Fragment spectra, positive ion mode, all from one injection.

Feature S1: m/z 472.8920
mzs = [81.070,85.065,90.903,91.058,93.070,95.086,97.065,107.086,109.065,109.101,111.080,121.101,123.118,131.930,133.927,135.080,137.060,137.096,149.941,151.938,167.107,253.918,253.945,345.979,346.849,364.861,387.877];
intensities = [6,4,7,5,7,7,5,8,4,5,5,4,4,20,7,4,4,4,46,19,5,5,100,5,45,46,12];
Low-mass fragments fit 111.080 C7H11O+, 107.086 C8H11+, 97.065 C6H9O+, 95.086 C7H11+, 93.070 C7H9+, 81.070 C6H9+. Formula: undetermined. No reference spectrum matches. Retention 10.3 min.

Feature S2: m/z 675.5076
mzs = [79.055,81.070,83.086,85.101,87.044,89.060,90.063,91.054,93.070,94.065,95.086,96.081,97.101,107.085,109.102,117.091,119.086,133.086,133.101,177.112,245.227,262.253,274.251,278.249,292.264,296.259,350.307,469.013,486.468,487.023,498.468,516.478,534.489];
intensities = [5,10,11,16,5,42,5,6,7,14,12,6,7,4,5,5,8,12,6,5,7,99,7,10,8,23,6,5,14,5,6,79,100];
C36H72N2O7P+; most likely C36H71N2O7P as [M+H]+. No structure assigned. Class: Organic phosphoric acids and derivatives. Retention 10.5 min.
Peaks:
- 534.489: C34H64NO3+
- 516.478: C34H62NO2+
- 498.468: C34H60NO+
- 486.468: C33H60NO+
- 350.307: C22H40NO2+
- 296.259: C18H34NO2+
- 292.264: C19H34NO+
- 278.249: C18H32NO+
- 262.253: C18H32N+
- 245.227: C18H29+
- 133.101: C10H13+
- 119.086: C9H11+
- 117.091: C6H13O2+
- 109.102: C8H13+
- 107.085: C8H11+
- 97.101: C7H13+
- 96.081: C6H10N+
- 95.086: C7H11+
- 94.065: C6H8N+
- 93.070: C7H9+
- 91.054: C7H7+
- 87.044: C4H7O2+
- 85.101: C6H13+
- 83.086: C6H11+
- 81.070: C6H9+
- 79.055: C6H7+

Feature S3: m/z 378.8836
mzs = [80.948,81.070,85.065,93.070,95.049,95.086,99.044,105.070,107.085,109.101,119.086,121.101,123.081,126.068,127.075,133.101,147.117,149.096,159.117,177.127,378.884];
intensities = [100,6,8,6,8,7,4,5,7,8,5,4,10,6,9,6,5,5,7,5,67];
Low-mass fragments fit 159.117 C12H15+, 147.117 C11H15+, 133.101 C10H13+, 127.075 C7H11O2+, 123.081 C8H11O+, 109.101 C8H13+, 107.085 C8H11+, 105.070 C8H9+, 95.086 C7H11+, 95.049 C6H7O+, 93.070 C7H9+, 85.065 C5H9O+, 81.070 C6H9+. Formula: undetermined. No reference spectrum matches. Retention 10.2 min.

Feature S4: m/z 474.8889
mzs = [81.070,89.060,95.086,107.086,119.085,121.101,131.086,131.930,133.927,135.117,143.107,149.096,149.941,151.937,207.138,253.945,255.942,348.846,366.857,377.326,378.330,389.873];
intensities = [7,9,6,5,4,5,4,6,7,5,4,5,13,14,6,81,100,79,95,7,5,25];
Low-mass fragments fit 149.096 C10H13O+, 107.086 C8H11+, 95.086 C7H11+, 89.060 C4H9O2+, 81.070 C6H9+. Formula: undetermined. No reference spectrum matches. Retention 10.3 min.

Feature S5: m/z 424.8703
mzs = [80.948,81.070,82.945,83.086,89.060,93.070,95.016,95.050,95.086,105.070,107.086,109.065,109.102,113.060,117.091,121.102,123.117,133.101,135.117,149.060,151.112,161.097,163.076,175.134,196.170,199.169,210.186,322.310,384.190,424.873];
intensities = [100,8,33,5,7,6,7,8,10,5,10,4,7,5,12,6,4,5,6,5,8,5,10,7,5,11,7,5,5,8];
Low-mass fragments fit 135.117 C10H15+, 117.091 C6H13O2+, 109.102 C8H13+, 107.086 C8H11+, 95.086 C7H11+, 95.050 C6H7O+, 93.070 C7H9+, 81.070 C6H9+. Formula: undetermined. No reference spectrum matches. Retention 10.4 min.

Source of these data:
Source given for the study: environmental samples
Instrument: Q Exactive
Study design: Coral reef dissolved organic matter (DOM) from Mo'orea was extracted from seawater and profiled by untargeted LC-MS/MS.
Material: seawater DOM (PPL extract)
Setting: coral reef, Mo'orea
Method: Q Exactive LC-MS/MS, PPL extract
Study: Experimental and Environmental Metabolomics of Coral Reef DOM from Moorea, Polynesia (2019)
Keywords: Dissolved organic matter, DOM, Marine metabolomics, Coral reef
